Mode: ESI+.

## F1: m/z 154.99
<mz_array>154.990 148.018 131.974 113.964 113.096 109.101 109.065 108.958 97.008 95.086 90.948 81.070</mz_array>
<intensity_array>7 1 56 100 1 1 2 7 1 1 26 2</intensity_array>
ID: Probably not a sample metabolite as such: iron adduct ion, FeC4H7N2O+. Estimated probability 0.92. RT 579 s.

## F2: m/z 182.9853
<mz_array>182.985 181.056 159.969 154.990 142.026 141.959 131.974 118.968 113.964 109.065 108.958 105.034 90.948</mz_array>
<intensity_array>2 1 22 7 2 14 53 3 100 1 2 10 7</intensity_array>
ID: Likely inorganic or metal-containing ion. Estimated probability 0.80. RT 582 s.

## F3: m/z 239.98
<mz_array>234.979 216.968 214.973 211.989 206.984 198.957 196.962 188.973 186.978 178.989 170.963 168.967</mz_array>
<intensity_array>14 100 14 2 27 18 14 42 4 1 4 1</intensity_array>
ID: Likely inorganic or metal-containing ion. Estimated probability 0.80. RT 582 s.

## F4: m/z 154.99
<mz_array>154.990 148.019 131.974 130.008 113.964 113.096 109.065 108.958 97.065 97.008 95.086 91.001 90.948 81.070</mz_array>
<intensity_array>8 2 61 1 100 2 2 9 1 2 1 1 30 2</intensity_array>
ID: Probably not a sample metabolite as such: iron adduct ion, FeC4H7N2O+. Estimated probability 0.92. RT 586 s.

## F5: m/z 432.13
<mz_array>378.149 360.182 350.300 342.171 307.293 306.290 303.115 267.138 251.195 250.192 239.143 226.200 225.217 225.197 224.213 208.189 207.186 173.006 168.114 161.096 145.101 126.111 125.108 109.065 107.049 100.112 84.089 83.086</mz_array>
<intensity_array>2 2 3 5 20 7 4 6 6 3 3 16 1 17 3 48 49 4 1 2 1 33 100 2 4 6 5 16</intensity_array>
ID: By mass alone: 125.108 C7H13N2+, 100.112 C6H14N+, 83.086 C6H11+. Formula: undetermined. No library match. RT 587 s.

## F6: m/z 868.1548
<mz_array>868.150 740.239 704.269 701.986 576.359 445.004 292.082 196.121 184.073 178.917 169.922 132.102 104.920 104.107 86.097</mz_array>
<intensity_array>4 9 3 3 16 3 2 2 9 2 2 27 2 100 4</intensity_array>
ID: By mass alone: 132.102 C6H14NO2+, 104.107 C5H14NO+. Possible markers: 104.107 (choline). Formula: undetermined. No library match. RT 588 s.

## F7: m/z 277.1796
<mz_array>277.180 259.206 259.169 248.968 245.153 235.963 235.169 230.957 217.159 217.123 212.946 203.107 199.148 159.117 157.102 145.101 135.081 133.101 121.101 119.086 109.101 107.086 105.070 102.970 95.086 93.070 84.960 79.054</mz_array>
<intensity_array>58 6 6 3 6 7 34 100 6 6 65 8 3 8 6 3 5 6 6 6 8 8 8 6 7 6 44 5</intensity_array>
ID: By mass alone: 159.117 C12H15+, 157.102 C12H13+, 135.081 C9H11O+, 133.101 C10H13+, 121.101 C9H13+, 119.086 C9H11+, 109.101 C8H13+, 107.086 C8H11+, 105.070 C8H9+, 95.086 C7H11+, 93.070 C7H9+, 79.054 C6H7+. Formula: undetermined. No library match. RT 590 s.

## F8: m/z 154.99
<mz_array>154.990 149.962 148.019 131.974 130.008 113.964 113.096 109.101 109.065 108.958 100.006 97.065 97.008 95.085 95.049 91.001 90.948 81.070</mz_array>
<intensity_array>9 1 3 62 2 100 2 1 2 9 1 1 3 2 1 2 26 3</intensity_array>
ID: Probably not a sample metabolite as such: iron adduct ion, FeC4H7N2O+. Estimated probability 0.92. RT 594 s.

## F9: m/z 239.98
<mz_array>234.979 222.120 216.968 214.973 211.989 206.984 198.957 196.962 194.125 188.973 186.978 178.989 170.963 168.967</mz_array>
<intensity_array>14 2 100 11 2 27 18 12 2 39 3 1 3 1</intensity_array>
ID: Likely inorganic or metal-containing ion. Estimated probability 0.80. RT 594 s.

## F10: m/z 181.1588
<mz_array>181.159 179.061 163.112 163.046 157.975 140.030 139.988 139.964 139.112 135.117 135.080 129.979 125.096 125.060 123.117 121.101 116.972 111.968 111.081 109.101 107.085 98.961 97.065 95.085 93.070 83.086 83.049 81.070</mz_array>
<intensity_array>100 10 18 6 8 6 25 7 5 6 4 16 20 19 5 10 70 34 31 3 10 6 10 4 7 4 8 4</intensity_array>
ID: By mass alone: 139.112 C9H15O+, 135.117 C10H15+, 125.096 C8H13O+, 123.117 C9H15+, 121.101 C9H13+, 111.081 C7H11O+, 107.085 C8H11+, 97.065 C6H9O+, 95.085 C7H11+, 93.070 C7H9+, 83.086 C6H11+, 83.049 C5H7O+, 81.070 C6H9+. Formula: undetermined. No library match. RT 596 s.

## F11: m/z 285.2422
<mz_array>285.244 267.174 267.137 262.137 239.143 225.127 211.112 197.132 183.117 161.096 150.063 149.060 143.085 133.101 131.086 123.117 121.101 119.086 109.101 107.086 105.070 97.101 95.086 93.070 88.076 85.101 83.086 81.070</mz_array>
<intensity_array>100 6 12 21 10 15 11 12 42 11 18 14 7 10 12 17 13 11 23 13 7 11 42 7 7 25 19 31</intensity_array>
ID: By mass alone: 123.117 C9H15+, 109.101 C8H13+, 97.101 C7H13+, 95.086 C7H11+, 85.101 C6H13+, 83.086 C6H11+, 81.070 C6H9+. Formula: undetermined. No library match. RT 599 s.

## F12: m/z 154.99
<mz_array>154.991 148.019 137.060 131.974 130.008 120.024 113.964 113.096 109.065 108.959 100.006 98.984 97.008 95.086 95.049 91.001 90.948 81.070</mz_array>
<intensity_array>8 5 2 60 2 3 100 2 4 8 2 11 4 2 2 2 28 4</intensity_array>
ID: Likely inorganic or metal-containing ion. Estimated probability 0.80. RT 610 s.

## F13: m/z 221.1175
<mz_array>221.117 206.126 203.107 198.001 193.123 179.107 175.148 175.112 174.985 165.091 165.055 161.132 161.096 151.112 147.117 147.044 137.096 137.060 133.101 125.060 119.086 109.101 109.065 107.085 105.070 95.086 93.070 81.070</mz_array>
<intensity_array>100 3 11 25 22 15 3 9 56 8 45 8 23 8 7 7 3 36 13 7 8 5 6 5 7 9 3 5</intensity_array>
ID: By mass alone: 161.132 C12H17+, 151.112 C10H15O+, 147.117 C11H15+, 133.101 C10H13+, 125.060 C7H9O2+, 119.086 C9H11+, 109.101 C8H13+, 109.065 C7H9O+, 107.085 C8H11+, 105.070 C8H9+, 95.086 C7H11+, 81.070 C6H9+. Formula: undetermined. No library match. RT 613 s.

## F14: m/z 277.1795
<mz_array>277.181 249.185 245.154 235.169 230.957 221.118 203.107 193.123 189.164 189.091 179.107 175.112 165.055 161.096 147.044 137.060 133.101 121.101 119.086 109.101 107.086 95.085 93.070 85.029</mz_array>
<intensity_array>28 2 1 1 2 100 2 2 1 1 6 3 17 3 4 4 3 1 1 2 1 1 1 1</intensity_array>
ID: Formula: undetermined. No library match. RT 616 s.

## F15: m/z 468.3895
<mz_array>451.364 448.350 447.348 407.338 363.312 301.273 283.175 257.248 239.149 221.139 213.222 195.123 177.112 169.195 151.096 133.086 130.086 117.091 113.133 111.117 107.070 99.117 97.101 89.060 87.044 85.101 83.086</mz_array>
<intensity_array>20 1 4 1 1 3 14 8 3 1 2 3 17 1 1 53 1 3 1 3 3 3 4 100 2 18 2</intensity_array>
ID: By mass alone: 133.086 C6H13O3+, 89.060 C4H9O2+, 85.101 C6H13+. Possible markers: 133.086 (polyethylene glycol unit), 89.060 (polyethylene glycol unit). Formula: undetermined. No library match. RT 653 s.

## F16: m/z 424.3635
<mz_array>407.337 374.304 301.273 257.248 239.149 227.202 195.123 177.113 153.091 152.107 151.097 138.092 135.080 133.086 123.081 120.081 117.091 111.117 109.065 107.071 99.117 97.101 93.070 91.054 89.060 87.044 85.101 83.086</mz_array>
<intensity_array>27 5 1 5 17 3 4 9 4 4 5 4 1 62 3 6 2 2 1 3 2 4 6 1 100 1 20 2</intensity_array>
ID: By mass alone: 133.086 C6H13O3+, 120.081 C8H10N+, 93.070 C7H9+, 89.060 C4H9O2+, 85.101 C6H13+. Possible markers: 133.086 (polyethylene glycol unit), 89.060 (polyethylene glycol unit). Formula: undetermined. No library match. RT 655 s.

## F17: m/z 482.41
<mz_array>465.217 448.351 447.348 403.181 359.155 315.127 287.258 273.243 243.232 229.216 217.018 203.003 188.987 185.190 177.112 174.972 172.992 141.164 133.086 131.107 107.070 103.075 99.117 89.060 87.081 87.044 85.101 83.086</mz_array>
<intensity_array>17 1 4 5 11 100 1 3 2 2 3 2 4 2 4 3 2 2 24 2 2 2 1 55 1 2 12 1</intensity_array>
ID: By mass alone: 133.086 C6H13O3+, 89.060 C4H9O2+, 85.101 C6H13+. Possible markers: 133.086 (polyethylene glycol unit), 89.060 (polyethylene glycol unit). Formula: undetermined. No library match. RT 658 s.

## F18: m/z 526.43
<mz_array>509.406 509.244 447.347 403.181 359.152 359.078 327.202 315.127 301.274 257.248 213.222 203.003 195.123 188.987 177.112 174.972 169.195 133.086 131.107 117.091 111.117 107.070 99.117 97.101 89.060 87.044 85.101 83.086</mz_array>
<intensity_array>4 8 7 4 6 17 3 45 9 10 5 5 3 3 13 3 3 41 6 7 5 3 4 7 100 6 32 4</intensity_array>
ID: By mass alone: 133.086 C6H13O3+, 131.107 C7H15O2+, 117.091 C6H13O2+, 97.101 C7H13+, 89.060 C4H9O2+, 87.044 C4H7O2+, 85.101 C6H13+. Possible markers: 133.086 (polyethylene glycol unit), 89.060 (polyethylene glycol unit). Formula: undetermined. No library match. RT 661 s.

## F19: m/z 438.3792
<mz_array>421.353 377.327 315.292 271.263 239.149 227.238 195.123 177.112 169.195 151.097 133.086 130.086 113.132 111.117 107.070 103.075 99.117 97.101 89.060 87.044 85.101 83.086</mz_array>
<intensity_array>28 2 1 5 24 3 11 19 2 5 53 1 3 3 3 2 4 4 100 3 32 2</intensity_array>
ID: By mass alone: 133.086 C6H13O3+, 89.060 C4H9O2+, 85.101 C6H13+. Possible markers: 133.086 (polyethylene glycol unit), 89.060 (polyethylene glycol unit). Formula: undetermined. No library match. RT 667 s.

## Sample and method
Source given for the study: Pseudonitzschia
Instrument: Q-Exactive
Study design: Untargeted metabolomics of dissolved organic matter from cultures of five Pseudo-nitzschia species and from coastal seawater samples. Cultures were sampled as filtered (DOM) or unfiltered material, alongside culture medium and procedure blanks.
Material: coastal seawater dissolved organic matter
Extract: unfiltered
Setting: coastal seawater site
Project: Pseudonitzschia Metabolomes
MassIVE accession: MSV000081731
